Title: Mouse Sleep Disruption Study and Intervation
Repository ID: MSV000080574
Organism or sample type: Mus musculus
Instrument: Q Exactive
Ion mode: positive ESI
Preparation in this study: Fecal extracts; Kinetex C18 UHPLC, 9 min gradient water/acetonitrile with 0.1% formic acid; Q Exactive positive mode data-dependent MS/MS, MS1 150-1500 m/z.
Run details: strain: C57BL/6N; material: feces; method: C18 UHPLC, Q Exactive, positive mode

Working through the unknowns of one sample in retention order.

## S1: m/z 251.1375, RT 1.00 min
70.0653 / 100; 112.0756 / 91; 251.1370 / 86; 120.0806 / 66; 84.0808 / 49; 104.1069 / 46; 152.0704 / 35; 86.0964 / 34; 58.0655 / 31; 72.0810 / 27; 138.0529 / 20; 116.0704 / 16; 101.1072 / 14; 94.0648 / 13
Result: Ion C11H20N2NaO3+, likely [M+Na]+ of C11H20N2O3; structure open. This scan alone may not settle the call. Estimated probability 0.82.
Assigned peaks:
58.0655: C3H8N+
70.0653: C4H8N+
72.0810: C4H10N+
84.0808: C5H10N+
86.0964: C5H12N+
94.0648: C6H8N+
101.1072: C5H13N2+
104.1069: C5H14NO+
112.0756: C6H10NO+
116.0704: C5H10NO2+
138.0529: C5H9NNaO2+
152.0704: C8H10NO2+ loss of C3H10NNaO
251.1370: precursor

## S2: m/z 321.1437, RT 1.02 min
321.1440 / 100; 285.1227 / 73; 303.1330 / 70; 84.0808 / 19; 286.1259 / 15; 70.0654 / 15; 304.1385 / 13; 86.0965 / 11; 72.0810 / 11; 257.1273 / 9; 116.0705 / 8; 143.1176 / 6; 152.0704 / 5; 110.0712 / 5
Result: [M+H]+ of C16H20N2O5; a weak lead is Cc1ncc(CO)c(Cc2nc(C)c(O)c(CO)c2CO)c1O or something close to it. Estimated probability 0.51.
Candidates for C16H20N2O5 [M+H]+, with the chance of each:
Cc1ncc(CO)c(Cc2nc(C)c(O)c(CO)c2CO)c1O (0.33)
CC1=C(O)C(=CO)C(CO)=CN1Cc1cnc(C)c(O)c1CO (0.13)
Cc1ncc(CO)c(CO)c1Oc1c(C)ncc(CO)c1CO (0.08)
Cc1ncc(Cc2nc(C)c(O)c(CO)c2CO)c(CO)c1O (0.04)
Cc1ncc(COCc2c(CO)cnc(C)c2O)c(CO)c1O (0.03)
not listed (0.39)
Assigned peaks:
70.0654: C4H8N+
72.0810: C4H10N+
84.0808: C5H10N+
86.0965: C5H12N+
116.0705: C5H10NO2+
143.1176: C7H15N2O+
152.0704: C8H10NO2+
257.1273: C15H17N2O2+ loss of CH2O2 + H2O
285.1227: C16H17N2O3+ loss of 2 H2O
303.1330: C16H19N2O4+ loss of H2O
321.1440: precursor

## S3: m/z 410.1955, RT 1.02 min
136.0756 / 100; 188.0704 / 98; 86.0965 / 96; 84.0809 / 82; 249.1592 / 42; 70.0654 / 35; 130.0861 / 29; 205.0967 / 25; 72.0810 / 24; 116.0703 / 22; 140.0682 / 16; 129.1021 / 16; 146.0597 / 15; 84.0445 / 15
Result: By mass alone: 116.0703 C5H10NO2+, 86.0965 C5H12N+, 84.0809 C5H10N+, 84.0445 C4H6NO+, 72.0810 C4H10N+, 70.0654 C4H8N+. Commonly read as 86.0965 (leucine or isoleucine immonium), 84.0809 (lysine or pipecolate immonium), 84.0445 (glutamate or glutamine fragment), though other structures fit. No confident formula. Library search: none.

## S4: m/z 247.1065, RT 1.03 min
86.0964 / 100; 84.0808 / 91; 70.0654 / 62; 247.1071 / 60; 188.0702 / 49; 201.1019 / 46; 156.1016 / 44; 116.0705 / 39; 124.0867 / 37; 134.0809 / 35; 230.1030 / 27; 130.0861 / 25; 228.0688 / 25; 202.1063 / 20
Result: Ion C13H15N2O3+, likely [M+H]+ of C13H14N2O3; structure open.

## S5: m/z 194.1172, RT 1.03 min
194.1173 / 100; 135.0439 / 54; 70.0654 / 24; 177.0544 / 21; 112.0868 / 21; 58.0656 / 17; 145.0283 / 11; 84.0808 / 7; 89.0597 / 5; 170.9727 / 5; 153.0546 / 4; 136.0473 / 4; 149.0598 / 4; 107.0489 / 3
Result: Ion C11H16NO2+, likely [M+H]+ of C11H15NO2; structure open. Estimated probability 0.82.
Assigned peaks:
58.0656: C3H8N+
70.0654: C4H8N+
84.0808: C5H10N+
107.0489: C7H7O+ loss of C4H9NO
135.0439: C8H7O2+ loss of C3H9N
149.0598: C9H9O2+ loss of C2H7N
194.1173: precursor

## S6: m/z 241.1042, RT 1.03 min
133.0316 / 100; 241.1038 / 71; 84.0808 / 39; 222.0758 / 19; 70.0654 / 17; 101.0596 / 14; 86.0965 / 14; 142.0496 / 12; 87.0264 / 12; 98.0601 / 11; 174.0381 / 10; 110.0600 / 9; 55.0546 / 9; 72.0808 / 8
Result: By mass alone: 86.0965 C5H12N+, 84.0808 C5H10N+, 72.0808 C4H10N+, 55.0546 C4H7+. Commonly read as 84.0808 (lysine or pipecolate immonium), though other structures fit. No confident formula. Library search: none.

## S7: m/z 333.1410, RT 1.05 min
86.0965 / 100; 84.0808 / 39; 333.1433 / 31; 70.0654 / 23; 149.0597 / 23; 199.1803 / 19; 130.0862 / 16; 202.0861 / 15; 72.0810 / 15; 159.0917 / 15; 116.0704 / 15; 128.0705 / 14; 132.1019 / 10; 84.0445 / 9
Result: Ion C15H22N2NaO5+, likely [M+Na]+ of C15H22N2O5; structure open. This ion alone may not settle the call. Estimated probability 0.70.
Assigned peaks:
70.0654: C4H8N+
72.0810: C4H10N+
84.0445: C4H6NO+
84.0808: C5H10N+
86.0965: C5H12N+
116.0704: C5H10NO2+
128.0705: C6H10NO2+
132.1019: C6H14NO2+
149.0597: C9H9O2+
159.0917: C10H11N2+
202.0861: C12H12NO2+
333.1433: precursor

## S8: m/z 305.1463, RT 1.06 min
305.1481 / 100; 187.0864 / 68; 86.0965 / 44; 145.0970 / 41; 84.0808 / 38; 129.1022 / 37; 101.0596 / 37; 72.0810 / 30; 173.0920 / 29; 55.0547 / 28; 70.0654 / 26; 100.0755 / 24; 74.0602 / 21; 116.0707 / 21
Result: Ion formula probably C14H22N2NaO4+. This ion alone may not settle the call. Estimated probability 0.66.
Assigned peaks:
55.0547: C4H7+
70.0654: C4H8N+
72.0810: C4H10N+
74.0602: C3H8NO+
84.0808: C5H10N+
86.0965: C5H12N+
100.0755: C5H10NO+
101.0596: C5H9O2+
116.0707: C5H10NO2+
129.1022: C6H13N2O+
145.0970: C6H13N2O2+
173.0920: C7H13N2O3+
187.0864: C11H11N2O+
305.1481: precursor

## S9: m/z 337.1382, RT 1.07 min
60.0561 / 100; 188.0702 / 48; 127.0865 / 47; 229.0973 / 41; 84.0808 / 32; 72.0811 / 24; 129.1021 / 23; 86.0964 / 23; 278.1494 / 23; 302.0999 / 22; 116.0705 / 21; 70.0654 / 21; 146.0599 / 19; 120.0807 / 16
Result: Ion C16H21N2O6+, likely [M+H]+ of C16H20N2O6; structure open. This scan alone may not settle the call. Estimated probability 0.85.
Assigned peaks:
70.0654: C4H8N+
72.0811: C4H10N+
84.0808: C5H10N+
86.0964: C5H12N+
116.0705: C5H10NO2+
127.0865: C6H11N2O+
129.1021: C6H13N2O+
146.0599: C9H8NO+
188.0702: C11H10NO2+
229.0973: C13H13N2O2+
302.0999: C16H16NO5+ loss of H2O + NH3

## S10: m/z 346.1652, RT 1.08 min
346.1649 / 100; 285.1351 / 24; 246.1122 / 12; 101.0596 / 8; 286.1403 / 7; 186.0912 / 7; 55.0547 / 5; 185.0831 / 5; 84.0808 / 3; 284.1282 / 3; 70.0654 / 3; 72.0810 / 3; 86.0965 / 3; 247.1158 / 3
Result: By mass alone: 86.0965 C5H12N+, 84.0808 C5H10N+, 72.0810 C4H10N+, 70.0654 C4H8N+, 55.0547 C4H7+. No confident formula. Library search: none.

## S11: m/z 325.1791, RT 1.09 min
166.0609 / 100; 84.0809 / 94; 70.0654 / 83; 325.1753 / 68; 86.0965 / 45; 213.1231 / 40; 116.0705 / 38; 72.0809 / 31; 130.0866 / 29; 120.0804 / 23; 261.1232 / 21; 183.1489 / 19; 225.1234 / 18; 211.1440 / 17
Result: By mass alone: 116.0705 C5H10NO2+, 86.0965 C5H12N+, 84.0809 C5H10N+, 72.0809 C4H10N+, 70.0654 C4H8N+. Commonly read as 86.0965 (leucine or isoleucine immonium), 84.0809 (lysine or pipecolate immonium), 70.0654 (proline immonium), though other structures fit. No confident formula. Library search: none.

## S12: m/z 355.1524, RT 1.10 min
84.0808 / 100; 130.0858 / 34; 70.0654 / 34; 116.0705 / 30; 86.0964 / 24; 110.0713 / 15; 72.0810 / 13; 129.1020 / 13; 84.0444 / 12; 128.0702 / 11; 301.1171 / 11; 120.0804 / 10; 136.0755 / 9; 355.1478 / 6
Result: Ion formula probably C16H23N2O7+. This scan alone may not settle the call. Estimated probability 0.81.
Assigned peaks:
70.0654: C4H8N+
72.0810: C4H10N+
84.0444: C4H6NO+
84.0808: C5H10N+
86.0964: C5H12N+
116.0705: C5H10NO2+
128.0702: C6H10NO2+
129.1020: C6H13N2O+
136.0755: C8H10NO+
301.1171: C16H17N2O4+ loss of 3 H2O
355.1478: precursor

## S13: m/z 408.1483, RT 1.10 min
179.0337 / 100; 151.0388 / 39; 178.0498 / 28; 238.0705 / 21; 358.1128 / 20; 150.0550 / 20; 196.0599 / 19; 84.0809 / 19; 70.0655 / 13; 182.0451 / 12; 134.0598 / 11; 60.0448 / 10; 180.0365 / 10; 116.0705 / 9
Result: Ion C16H26NO11+, likely [M+H]+ of C16H25NO11; structure open. Estimated probability 0.88.
Candidates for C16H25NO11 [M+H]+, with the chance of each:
COC1(C(=O)O)CC(O)C(NC(C)=O)C(C(OC(C)=O)C(O)COC(C)=O)O1 (in silico) (0.08)
COC1(C(=O)O)CC(OC(C)=O)C(NC(C)=O)C(C(O)C(O)COC(C)=O)O1 (0.04)
not listed (0.88)
Assigned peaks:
60.0448: C2H6NO+
70.0655: C4H8N+
84.0809: C5H10N+
116.0705: C5H10NO2+
134.0598: C8H8NO+
150.0550: C8H8NO2+
151.0388: C8H7O3+
178.0498: C9H8NO3+
179.0337: C9H7O4+
182.0451: C8H8NO4+
196.0599: C9H10NO4+
358.1128: C15H20NO9+ loss of CH6O2

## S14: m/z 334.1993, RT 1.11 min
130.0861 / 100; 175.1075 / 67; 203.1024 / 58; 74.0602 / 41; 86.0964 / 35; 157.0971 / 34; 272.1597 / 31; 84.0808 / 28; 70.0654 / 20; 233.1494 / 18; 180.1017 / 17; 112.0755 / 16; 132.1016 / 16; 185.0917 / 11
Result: [M+H]+ of C14H27N3O6; a weak lead is Thr-Thr-Leu, CC(C)CC(NC(=O)C(NC(=O)C(N)C(C)O)C(C)O)C(=O)O or something close to it. Estimated probability 0.51.
Candidates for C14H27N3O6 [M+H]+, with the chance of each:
Thr-Thr-Leu, CC(C)CC(NC(=O)C(NC(=O)C(N)C(C)O)C(C)O)C(=O)O (0.15)
Thr-Thr-Ile, CCC(C)C(NC(=O)C(NC(=O)C(N)C(C)O)C(C)O)C(=O)O (0.11)
not listed (0.74)
Assigned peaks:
70.0654: C4H8N+
74.0602: C3H8NO+
84.0808: C5H10N+
86.0964: C5H12N+
112.0755: C6H10NO+
132.1016: C6H14NO2+
157.0971: C7H13N2O2+
175.1075: C7H15N2O3+
180.1017: C10H14NO2+
185.0917: C8H13N2O3+
203.1024: C8H15N2O4+
233.1494: C10H21N2O4+
272.1597: C12H22N3O4+ loss of C2H6O2

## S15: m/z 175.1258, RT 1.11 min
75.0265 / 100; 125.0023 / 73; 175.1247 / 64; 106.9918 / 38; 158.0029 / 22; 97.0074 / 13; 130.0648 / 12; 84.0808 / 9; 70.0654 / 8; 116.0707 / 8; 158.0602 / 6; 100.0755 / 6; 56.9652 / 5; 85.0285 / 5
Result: Ion formula probably C8H19N2S+.

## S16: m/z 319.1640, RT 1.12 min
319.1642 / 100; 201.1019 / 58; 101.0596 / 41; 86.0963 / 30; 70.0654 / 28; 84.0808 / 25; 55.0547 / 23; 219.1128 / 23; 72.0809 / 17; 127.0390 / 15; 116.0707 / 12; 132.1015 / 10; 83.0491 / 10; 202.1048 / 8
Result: Ion formula probably C17H23N2O4+. This scan alone may not settle the call. Estimated probability 0.72.
Assigned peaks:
55.0547: C4H7+
70.0654: C4H8N+
72.0809: C4H10N+
83.0491: C5H7O+
84.0808: C5H10N+
86.0963: C5H12N+
101.0596: C5H9O2+
116.0707: C5H10NO2+
127.0390: C6H7O3+
132.1015: C6H14NO2+
201.1019: C12H13N2O+
219.1128: C12H15N2O2+
319.1642: precursor

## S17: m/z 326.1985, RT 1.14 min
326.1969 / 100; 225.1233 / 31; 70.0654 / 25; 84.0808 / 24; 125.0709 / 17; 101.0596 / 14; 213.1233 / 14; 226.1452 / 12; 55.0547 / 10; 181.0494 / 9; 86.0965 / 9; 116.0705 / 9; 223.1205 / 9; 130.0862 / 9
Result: By mass alone: 116.0705 C5H10NO2+, 86.0965 C5H12N+, 84.0808 C5H10N+, 70.0654 C4H8N+, 55.0547 C4H7+. Commonly read as 86.0965 (leucine or isoleucine immonium), 84.0808 (lysine or pipecolate immonium), 70.0654 (proline immonium), though other structures fit. No confident formula. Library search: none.

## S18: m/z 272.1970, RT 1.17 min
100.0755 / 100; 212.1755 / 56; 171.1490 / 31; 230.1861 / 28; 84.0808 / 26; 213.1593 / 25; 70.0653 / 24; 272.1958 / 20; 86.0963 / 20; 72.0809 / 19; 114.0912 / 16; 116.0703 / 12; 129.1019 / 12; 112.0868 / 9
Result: Tentatively N-[4-[3-acetamidopropyl(acetyl)amino]butyl]acetamide, CC(=O)NCCCCN(CCCNC(C)=O)C(C)=O (C13H25N3O3, [M+H]+). Estimated probability 0.55.
Candidates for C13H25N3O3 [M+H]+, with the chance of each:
N-[4-[3-acetamidopropyl(acetyl)amino]butyl]acetamide, CC(=O)NCCCCN(CCCNC(C)=O)C(C)=O (0.55)
not listed (0.45)
Assigned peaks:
70.0653: C4H8N+
72.0809: C4H10N+
84.0808: C5H10N+
86.0963: C5H12N+
100.0755: C5H10NO+
112.0868: C5H10N3+
114.0912: C6H12NO+
116.0703: C5H10NO2+
129.1019: C6H13N2O+
171.1490: C9H19N2O+
212.1755: C11H22N3O+ loss of C2H4O2
213.1593: C11H21N2O2+ loss of C2H5NO
230.1861: C11H24N3O2+ loss of C2H2O
272.1958: precursor

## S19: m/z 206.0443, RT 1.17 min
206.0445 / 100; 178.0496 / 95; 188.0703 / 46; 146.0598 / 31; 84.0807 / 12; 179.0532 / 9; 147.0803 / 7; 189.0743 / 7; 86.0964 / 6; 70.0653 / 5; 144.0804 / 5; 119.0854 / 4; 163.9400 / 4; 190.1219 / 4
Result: [M+H]+ of C10H7NO4, probably xanthurenic acid, O=C(O)c1cc(O)c2cccc(O)c2n1. Estimated probability 0.72.
Candidates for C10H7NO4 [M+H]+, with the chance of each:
xanthurenic acid, O=C(O)c1cc(O)c2cccc(O)c2n1 (0.72)
not listed (0.28)
Assigned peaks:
178.0496: C9H8NO3+ loss of CO
206.0445: precursor

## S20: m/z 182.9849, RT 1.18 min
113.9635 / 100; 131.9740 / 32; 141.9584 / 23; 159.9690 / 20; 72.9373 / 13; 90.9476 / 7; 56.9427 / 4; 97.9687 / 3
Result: Reads as inorganic or metal-containing ion. Estimated probability 0.80.

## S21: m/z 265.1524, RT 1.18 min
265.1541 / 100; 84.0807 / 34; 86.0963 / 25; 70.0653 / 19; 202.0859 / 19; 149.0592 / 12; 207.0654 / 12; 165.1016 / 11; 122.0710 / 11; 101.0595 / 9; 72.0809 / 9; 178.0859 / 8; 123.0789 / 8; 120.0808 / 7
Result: Tentatively Feruloylputrescine, COc1cc(C=CC(=O)NCCCCN)ccc1O (C14H20N2O3, [M+H]+). This scan alone may not settle the call. Estimated probability 0.65.
Candidates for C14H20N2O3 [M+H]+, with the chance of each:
Feruloylputrescine, COc1cc(C=CC(=O)NCCCCN)ccc1O (0.65)
COc1ccc(C=CC(=O)NCCCCN)cc1O (0.06)
not listed (0.29)
Assigned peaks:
70.0653: C4H8N+
72.0809: C4H10N+
84.0807: C5H10N+
86.0963: C5H12N+
101.0595: C5H9O2+
149.0592: C9H9O2+
165.1016: C9H13N2O+
178.0859: C10H12NO2+ loss of C4H9NO
202.0859: C12H12NO2+ loss of C2H9NO
265.1541: precursor

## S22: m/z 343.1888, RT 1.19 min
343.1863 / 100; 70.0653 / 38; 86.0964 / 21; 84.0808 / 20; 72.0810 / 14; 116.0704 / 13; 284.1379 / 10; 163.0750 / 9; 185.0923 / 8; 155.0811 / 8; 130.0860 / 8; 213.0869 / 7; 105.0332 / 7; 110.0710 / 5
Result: Ion C17H23N6O2+, likely [M+H]+ of C17H22N6O2; structure open. Estimated probability 0.86.
Candidates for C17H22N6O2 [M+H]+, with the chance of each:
NC(N)=NCCCC1NC(=O)C(Cc2c[nH]c3ccccc23)NC1=O (0.50)
not listed (0.50)
Assigned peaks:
70.0653: C4H8N+
72.0810: C4H10N+
84.0808: C5H10N+
86.0964: C5H12N+
105.0332: C7H5O+
110.0710: C5H8N3+
116.0704: C5H10NO2+
155.0811: C7H11N2O2+
163.0750: C10H11O2+
213.0869: C10H9N6+
284.1379: C16H18N3O2+ loss of CH5N3
343.1863: precursor

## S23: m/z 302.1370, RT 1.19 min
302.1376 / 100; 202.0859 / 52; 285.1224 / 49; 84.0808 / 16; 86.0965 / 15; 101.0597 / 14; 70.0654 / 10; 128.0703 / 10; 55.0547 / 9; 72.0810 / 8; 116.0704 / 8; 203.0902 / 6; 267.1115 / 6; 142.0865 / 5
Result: By mass alone: 116.0704 C5H10NO2+, 86.0965 C5H12N+, 84.0808 C5H10N+, 72.0810 C4H10N+, 70.0654 C4H8N+, 55.0547 C4H7+. Commonly read as 86.0965 (leucine or isoleucine immonium), 84.0808 (lysine or pipecolate immonium), 70.0654 (proline immonium), though other structures fit. No confident formula. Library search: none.

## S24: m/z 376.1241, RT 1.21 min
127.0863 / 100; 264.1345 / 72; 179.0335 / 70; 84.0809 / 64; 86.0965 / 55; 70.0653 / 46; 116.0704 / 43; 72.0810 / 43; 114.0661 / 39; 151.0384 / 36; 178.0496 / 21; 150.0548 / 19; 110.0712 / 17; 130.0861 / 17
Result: Ion C15H22NO10+, likely [M+H]+ of C15H21NO10; structure open. Estimated probability 0.92.
Assigned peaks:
70.0653: C4H8N+
72.0810: C4H10N+
84.0809: C5H10N+
86.0965: C5H12N+
116.0704: C5H10NO2+
150.0548: C8H8NO2+
151.0384: C8H7O3+
178.0496: C9H8NO3+
179.0335: C9H7O4+

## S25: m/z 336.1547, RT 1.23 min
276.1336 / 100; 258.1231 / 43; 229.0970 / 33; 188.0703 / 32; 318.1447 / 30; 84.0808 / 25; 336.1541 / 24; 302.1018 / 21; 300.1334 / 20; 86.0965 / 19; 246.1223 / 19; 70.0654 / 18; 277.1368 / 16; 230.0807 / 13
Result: Ion formula probably C16H22N3O5+. This scan alone may not settle the call. Estimated probability 0.81.
Assigned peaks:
70.0654: C4H8N+
84.0808: C5H10N+
86.0965: C5H12N+
188.0703: C11H10NO2+
229.0970: C13H13N2O2+
230.0807: C13H12NO3+
246.1223: C13H16N3O2+ loss of C3H6O3
258.1231: C14H16N3O2+ loss of C2H6O3
276.1336: C14H18N3O3+ loss of C2H4O2
300.1334: C16H18N3O3+ loss of 2 H2O
318.1447: C16H20N3O4+ loss of H2O
336.1541: precursor

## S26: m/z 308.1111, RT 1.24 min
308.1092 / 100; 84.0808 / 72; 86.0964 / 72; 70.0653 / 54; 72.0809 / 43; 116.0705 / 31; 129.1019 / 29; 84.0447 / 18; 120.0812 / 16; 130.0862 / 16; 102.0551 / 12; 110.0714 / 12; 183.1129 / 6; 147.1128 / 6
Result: Ion formula probably C13H19NNaO6+. This ion alone may not settle the call. Estimated probability 0.60.
Assigned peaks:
70.0653: C4H8N+
72.0809: C4H10N+
84.0447: C4H6NO+
84.0808: C5H10N+
86.0964: C5H12N+
102.0551: C4H8NO2+
116.0705: C5H10NO2+
308.1092: precursor

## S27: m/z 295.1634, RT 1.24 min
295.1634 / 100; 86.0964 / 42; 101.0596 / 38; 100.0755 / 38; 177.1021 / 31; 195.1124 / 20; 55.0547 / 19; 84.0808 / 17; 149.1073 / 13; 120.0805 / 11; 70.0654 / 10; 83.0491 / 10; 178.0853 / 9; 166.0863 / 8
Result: Ion C15H23N2O4+, likely [M+H]+ of C15H22N2O4; structure open. Estimated probability 0.70.
Assigned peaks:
55.0547: C4H7+
70.0654: C4H8N+
83.0491: C5H7O+
84.0808: C5H10N+
86.0964: C5H12N+
100.0755: C5H10NO+
101.0596: C5H9O2+
149.1073: C9H13N2+
166.0863: C9H12NO2+
177.1021: C10H13N2O+
178.0853: C10H12NO2+
195.1124: C10H15N2O2+
295.1634: precursor

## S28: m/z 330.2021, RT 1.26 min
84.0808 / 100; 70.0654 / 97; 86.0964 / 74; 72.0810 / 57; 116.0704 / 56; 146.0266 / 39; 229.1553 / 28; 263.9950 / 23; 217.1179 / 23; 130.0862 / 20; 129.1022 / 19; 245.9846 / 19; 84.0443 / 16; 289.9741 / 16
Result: Ion formula probably C15H28N3O5+. Estimated probability 0.77.
Assigned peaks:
70.0654: C4H8N+
72.0810: C4H10N+
84.0443: C4H6NO+
84.0808: C5H10N+
86.0964: C5H12N+
116.0704: C5H10NO2+
129.1022: C6H13N2O+
217.1179: C9H17N2O4+
229.1553: C11H21N2O3+

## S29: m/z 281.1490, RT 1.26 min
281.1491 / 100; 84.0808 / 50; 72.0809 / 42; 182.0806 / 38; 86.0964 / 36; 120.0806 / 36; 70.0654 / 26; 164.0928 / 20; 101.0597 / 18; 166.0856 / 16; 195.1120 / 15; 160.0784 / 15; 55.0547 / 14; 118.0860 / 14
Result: Likely Val-Tyr, CC(C)C(N)C(=O)NC(Cc1ccc(O)cc1)C(=O)O or a close isomer (C14H20N2O4, [M+H]+). Estimated probability 0.76.
Candidates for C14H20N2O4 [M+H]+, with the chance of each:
Val-Tyr, CC(C)C(N)C(=O)NC(Cc1ccc(O)cc1)C(=O)O (0.41)
not listed (0.59)
Assigned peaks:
55.0547: C4H7+
70.0654: C4H8N+
72.0809: C4H10N+
84.0808: C5H10N+
86.0964: C5H12N+
101.0597: C5H9O2+
118.0860: C5H12NO2+
166.0856: C9H12NO2+
182.0806: C9H12NO3+ loss of C5H9NO
195.1120: C10H15N2O2+ loss of C4H6O2
281.1491: precursor
